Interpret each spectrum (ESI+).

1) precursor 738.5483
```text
67.055 (18) = C5H7+
81.070 (17) = C6H9+
82.057 (27)
82.063 (22) = C3H9NNa+
300.966 (50)
304.264 (19) = C20H34NO+
484.324 (23) = C24H47NNaO7+
597.485 (56)
709.591 (16)
738.549 (1000) = precursor
```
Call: Tentative composition C40H77NNaO9+. This ion alone may not settle the call. Eluted at 8.2 min. Energy setting: 40.

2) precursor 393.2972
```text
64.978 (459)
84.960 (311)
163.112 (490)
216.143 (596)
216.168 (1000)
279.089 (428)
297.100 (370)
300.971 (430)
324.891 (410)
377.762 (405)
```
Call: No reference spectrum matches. No confident formula. Fragments with one fitting formula: 163.112 C11H15O+. Eluted at 8.2 min. Energy setting: 40.

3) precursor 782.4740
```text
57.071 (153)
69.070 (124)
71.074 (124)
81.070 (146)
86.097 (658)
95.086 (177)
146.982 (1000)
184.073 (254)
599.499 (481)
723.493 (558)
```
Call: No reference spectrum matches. No confident formula. Fragments with one fitting formula: 95.086 C7H11+, 86.097 C5H12N+, 81.070 C6H9+, 69.070 C5H9+, 57.071 C4H9+. The spectrum may be mixed. Eluted at 8.2 min. Energy setting: 40.

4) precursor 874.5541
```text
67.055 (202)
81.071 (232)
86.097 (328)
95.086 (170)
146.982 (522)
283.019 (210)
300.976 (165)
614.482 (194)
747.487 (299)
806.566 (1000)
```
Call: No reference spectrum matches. No confident formula. Fragments with one fitting formula: 95.086 C7H11+, 86.097 C5H12N+, 81.071 C6H9+, 67.055 C5H7+. Eluted at 8.2 min. Energy setting: 40.

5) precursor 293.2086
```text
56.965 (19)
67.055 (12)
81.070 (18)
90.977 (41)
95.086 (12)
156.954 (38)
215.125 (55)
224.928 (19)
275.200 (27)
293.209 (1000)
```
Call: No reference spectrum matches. No confident formula. Precursor loses H2O to 275.200. Fragments with one fitting formula: 95.086 C7H11+, 81.070 C6H9+, 67.055 C5H7+. Eluted at 8.2 min. Energy setting: 40.

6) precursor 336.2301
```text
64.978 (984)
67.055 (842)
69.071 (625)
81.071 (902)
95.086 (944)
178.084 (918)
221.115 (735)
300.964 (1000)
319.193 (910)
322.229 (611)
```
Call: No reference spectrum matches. No confident formula. Fragments with one fitting formula: 95.086 C7H11+, 81.071 C6H9+, 69.071 C5H9+, 67.055 C5H7+. Eluted at 8.2 min. Energy setting: 40.

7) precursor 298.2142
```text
55.055 (159) = C4H7+
69.070 (204) = C5H9+
81.070 (267) = C6H9+
83.086 (187) = C6H11+
95.086 (285) = C7H11+
109.101 (169) = C8H13+
245.226 (182) = C18H29+ (loss of NNaO)
263.237 (309)
280.264 (381)
298.214 (1000) = precursor
```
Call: C18H29NNaO+; most likely C18H29NO as [M+Na]+. No structure assigned. This ion alone may not settle the call. The spectrum may be mixed. Eluted at 8.2 min. Energy setting: 40.

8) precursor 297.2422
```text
55.055 (357) = C4H7+
69.071 (352) = C5H9+
81.070 (561) = C6H9+
95.086 (581) = C7H11+
109.102 (378) = C8H13+
183.138 (684) = C11H19O2+
267.000 (437)
279.232 (518) = C18H31O2+ (loss of H2O)
280.263 (362)
283.030 (1000)
```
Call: The ion is C18H33O3+. The spectrum may be mixed. Eluted at 8.2 min. Energy setting: 40.

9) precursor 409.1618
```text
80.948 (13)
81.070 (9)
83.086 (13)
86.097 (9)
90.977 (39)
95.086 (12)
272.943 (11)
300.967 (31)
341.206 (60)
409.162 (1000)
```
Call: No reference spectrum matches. No confident formula. Fragments with one fitting formula: 95.086 C7H11+, 86.097 C5H12N+, 83.086 C6H11+, 81.070 C6H9+. Eluted at 8.2 min. Energy setting: 40.

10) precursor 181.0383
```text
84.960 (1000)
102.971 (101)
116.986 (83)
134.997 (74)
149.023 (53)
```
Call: Reads as inorganic or metal-containing ion. Eluted at 8.2 min. Energy setting: 40.

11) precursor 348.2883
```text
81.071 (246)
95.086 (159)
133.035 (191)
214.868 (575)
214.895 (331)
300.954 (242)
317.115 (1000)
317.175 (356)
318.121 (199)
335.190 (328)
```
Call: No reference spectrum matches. No confident formula. Fragments with one fitting formula: 95.086 C7H11+, 81.071 C6H9+. Eluted at 8.2 min. Energy setting: 40.

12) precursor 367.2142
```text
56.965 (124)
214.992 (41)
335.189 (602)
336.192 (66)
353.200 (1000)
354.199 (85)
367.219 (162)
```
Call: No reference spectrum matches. Formula candidates: C17H35O6S+ 0.48. Precursor loses CH4O to 335.189. Eluted at 8.2 min. Energy setting: 40.

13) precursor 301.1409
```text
245.078 (12) = C12H14NaO4+ (loss of C4H8)
255.210 (5)
301.141 (1000) = precursor
```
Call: The ion is C16H22NaO4+. This scan alone may not settle the call. Eluted at 8.2 min. Energy setting: 40.
Possible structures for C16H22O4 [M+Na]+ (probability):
0.29 Dibutyl phthalate, CCCCOC(=O)c1ccccc1C(=O)OCCCC
0.71 none of these

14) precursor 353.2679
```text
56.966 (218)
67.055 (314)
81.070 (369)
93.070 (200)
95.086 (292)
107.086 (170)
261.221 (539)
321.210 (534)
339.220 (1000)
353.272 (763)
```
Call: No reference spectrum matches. No confident formula. Fragments with one fitting formula: 107.086 C8H11+, 95.086 C7H11+, 93.070 C7H9+, 81.070 C6H9+, 67.055 C5H7+. Eluted at 8.2 min. Energy setting: 40.

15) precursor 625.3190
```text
50.064 (75)
51.058 (56)
58.015 (63)
185.044 (174)
203.052 (323) = C6H12NaO6+
300.955 (151)
301.003 (73)
463.266 (1000) = C24H40NaO7+
```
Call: C30H50NaO12+; most likely C30H50O12 as [M+Na]+. No structure assigned. This scan alone may not settle the call. Eluted at 8.2 min. Energy setting: 40.

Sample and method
Species: Triticum aestivum
Acquired on: Thermo Q Exactive HF-X Orbitrap
Extract: 80% methanol
Strain: Zhoumai 22
Material: grain
Method: positive polarity, C18
Sample: chromatography: Reversed phase; Thermo Hypersil GOLD C18 (100 x 2.1mm, 1.9um); cultivar: ZM22
Study: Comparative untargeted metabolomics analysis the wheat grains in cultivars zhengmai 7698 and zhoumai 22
